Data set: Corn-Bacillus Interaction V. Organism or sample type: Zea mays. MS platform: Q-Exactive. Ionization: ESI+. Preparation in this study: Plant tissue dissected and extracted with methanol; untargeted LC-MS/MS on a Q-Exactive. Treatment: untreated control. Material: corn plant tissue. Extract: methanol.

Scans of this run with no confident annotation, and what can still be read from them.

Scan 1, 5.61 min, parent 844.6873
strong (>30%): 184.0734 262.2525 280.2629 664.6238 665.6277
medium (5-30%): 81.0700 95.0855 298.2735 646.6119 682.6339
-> Neutral losses: C6H10O5 to 682.6339, C6H12O6 to 664.6238. Fragments with one fitting formula: 95.0855 C7H11+, 81.0700 C6H9+.

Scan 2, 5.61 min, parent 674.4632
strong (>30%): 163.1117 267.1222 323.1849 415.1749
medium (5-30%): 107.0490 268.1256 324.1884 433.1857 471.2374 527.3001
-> Likely CC(C)(C)c1cc(CCC(=O)OCC(CO)(CO)COC(=O)CCc2cc(C(C)(C)C)c(O)c(C(C)(C)C)c2)cc(C(C)(C)C)c1O (C39H60O8, [M+NH4]+).
Peak formulas, by exact mass: 433.1857 C23H29O8+; 323.1849 C18H27O5+; 267.1222 C14H19O5+; 163.1117 C11H15O+; 107.0490 C7H7O+ hydroxybenzyl
Structure candidates for C39H60O8 [M+NH4]+, most likely first: CC(C)(C)c1cc(CCC(=O)OCC(CO)(CO)COC(=O)CCc2cc(C(C)(C)C)c(O)c(C(C)(C)C)c2)cc(C(C)(C)C)c1O, p=0.75; something else, p=0.25

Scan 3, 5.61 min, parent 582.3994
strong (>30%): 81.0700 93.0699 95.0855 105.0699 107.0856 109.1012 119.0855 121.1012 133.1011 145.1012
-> Ion formula probably C32H56NO8+.
Peak formulas, by exact mass: 145.1012 C11H13+; 133.1011 C10H13+; 121.1012 C9H13+; 119.0855 C9H11+; 109.1012 C8H13+; 107.0856 C8H11+; 105.0699 C8H9+; 95.0855 C7H11+; 93.0699 C7H9+; 81.0700 C6H9+

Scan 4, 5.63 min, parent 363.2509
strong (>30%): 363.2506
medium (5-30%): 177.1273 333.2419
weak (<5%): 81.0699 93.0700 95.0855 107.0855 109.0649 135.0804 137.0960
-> Composition C20H36NaO4+; not identified further. This ion alone may not settle the call.

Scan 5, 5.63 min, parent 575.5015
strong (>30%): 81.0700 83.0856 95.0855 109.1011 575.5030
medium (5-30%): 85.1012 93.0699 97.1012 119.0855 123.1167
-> Tentative formulas, best first: C37H67O4+ (100% of fragment height). Under C37H67O4+: main product ions: 123.1167 C9H15+, 119.0855 C9H11+, 109.1011 C8H13+, 97.1012 C7H13+, 95.0855 C7H11+, 93.0699 C7H9+, 85.1012 C6H13+, 83.0856 C6H11+, 81.0700 C6H9+.

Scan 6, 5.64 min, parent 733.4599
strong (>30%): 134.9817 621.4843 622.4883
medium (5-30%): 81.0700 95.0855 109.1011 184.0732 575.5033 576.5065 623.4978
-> Fragments with one fitting formula: 109.1011 C8H13+, 95.0855 C7H11+, 81.0700 C6H9+.

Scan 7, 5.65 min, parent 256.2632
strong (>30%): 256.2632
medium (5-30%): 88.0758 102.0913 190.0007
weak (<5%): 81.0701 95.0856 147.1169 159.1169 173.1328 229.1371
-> Ion C16H34NO+, likely [M+H]+ of C16H33NO; structure open.

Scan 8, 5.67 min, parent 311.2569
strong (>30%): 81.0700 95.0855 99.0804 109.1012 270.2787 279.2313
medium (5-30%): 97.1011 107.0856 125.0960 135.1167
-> Composition C19H35O3+; not identified further.
Peak formulas, by exact mass: 279.2313 C18H31O2+ (CH4O lost); 135.1167 C10H15+; 125.0960 C8H13O+; 109.1012 C8H13+; 107.0856 C8H11+; 99.0804 C6H11O+; 97.1011 C7H13+; 95.0855 C7H11+; 81.0700 C6H9+

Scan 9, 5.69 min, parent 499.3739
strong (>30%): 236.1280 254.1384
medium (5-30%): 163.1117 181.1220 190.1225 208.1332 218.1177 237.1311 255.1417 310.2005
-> Ion formula probably C27H51N2O6+. This ion alone may not settle the call.
Peak formulas, by exact mass: 310.2005 C17H28NO4+; 254.1384 C13H20NO4+; 236.1280 C13H18NO3+; 218.1177 C13H16NO2+; 208.1332 C12H18NO2+; 190.1225 C12H16NO+; 181.1220 C11H17O2+; 163.1117 C11H15O+

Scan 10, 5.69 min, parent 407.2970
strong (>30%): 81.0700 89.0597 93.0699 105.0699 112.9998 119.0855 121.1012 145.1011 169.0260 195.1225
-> Fragments with one fitting formula: 145.1011 C11H13+, 121.1012 C9H13+, 119.0855 C9H11+, 105.0699 C8H9+, 93.0699 C7H9+, 89.0597 C4H9O2+, 81.0700 C6H9+.

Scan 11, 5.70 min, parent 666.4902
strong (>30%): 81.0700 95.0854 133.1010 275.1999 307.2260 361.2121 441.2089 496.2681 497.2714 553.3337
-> Fragments with one fitting formula: 133.1010 C10H13+, 95.0854 C7H11+, 81.0700 C6H9+.

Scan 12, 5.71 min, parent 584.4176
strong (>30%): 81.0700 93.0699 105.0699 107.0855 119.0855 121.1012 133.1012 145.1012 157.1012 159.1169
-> Ion formula probably C32H58NO8+. This ion alone may not settle the call.
Peak formulas, by exact mass: 159.1169 C12H15+; 157.1012 C12H13+; 145.1012 C11H13+; 133.1012 C10H13+; 121.1012 C9H13+; 119.0855 C9H11+; 107.0855 C8H11+; 105.0699 C8H9+; 93.0699 C7H9+; 81.0700 C6H9+

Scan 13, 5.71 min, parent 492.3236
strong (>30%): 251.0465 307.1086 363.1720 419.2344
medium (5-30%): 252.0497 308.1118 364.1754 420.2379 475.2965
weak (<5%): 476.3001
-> Tentatively bis(2,4-ditert-butylphenyl) hydrogen phosphate, CC(C)(C)c1ccc(OP(=O)(O)Oc2ccc(C(C)(C)C)cc2C(C)(C)C)c(C(C)(C)C)c1 (C28H43O4P, [M+NH4]+). Class: Organic phosphoric acids and derivatives.
Peak formulas, by exact mass: 475.2965 C28H44O4P+ (NH3 lost); 419.2344 C24H36O4P+ (C4H11N lost); 363.1720 C20H28O4P+; 307.1086 C16H20O4P+; 251.0465 C12H12O4P+
Structure candidates for C28H43O4P [M+NH4]+, most likely first: bis(2,4-ditert-butylphenyl) hydrogen phosphate, CC(C)(C)c1ccc(OP(=O)(O)Oc2ccc(C(C)(C)C)cc2C(C)(C)C)c(C(C)(C)C)c1, p=0.64; bis(2,6-ditert-butylphenyl) hydrogen phosphate, CC(C)(C)c1cccc(C(C)(C)C)c1OP(=O)(O)Oc1c(C(C)(C)C)cccc1C(C)(C)C, p=0.04; bis(3,5-ditert-butylphenyl) hydrogen phosphate, CC(C)(C)c1cc(OP(=O)(O)Oc2cc(C(C)(C)C)cc(C(C)(C)C)c2)cc(C(C)(C)C)c1, p=0.03; something else, p=0.29

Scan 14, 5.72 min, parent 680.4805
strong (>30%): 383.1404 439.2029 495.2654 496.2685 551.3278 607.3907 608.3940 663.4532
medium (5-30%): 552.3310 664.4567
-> Likely Tris(2,4-di-tert-butylphenyl)phosphate, CC(C)(C)c1ccc(OP(=O)(Oc2ccc(C(C)(C)C)cc2C(C)(C)C)Oc2ccc(C(C)(C)C)cc2C(C)(C)C)c(C(C)(C)C)c1 (C42H63O4P, [M+NH4]+).
Peak formulas, by exact mass: 663.4532 C42H64O4P+ (NH3 lost); 607.3907 C38H56O4P+ (C4H11N lost); 551.3278 C34H48O4P+; 495.2654 C30H40O4P+; 439.2029 C26H32O4P+; 383.1404 C22H24O4P+
Structure candidates for C42H63O4P [M+NH4]+, most likely first: Tris(2,4-di-tert-butylphenyl)phosphate, CC(C)(C)c1ccc(OP(=O)(Oc2ccc(C(C)(C)C)cc2C(C)(C)C)Oc2ccc(C(C)(C)C)cc2C(C)(C)C)c(C(C)(C)C)c1, p=0.85; something else, p=0.15

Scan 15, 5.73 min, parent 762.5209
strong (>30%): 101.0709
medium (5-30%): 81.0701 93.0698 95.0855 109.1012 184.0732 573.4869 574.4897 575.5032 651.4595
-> Fragments with one fitting formula: 109.1012 C8H13+, 101.0709 C4H9N2O+, 95.0855 C7H11+, 93.0698 C7H9+, 81.0701 C6H9+.
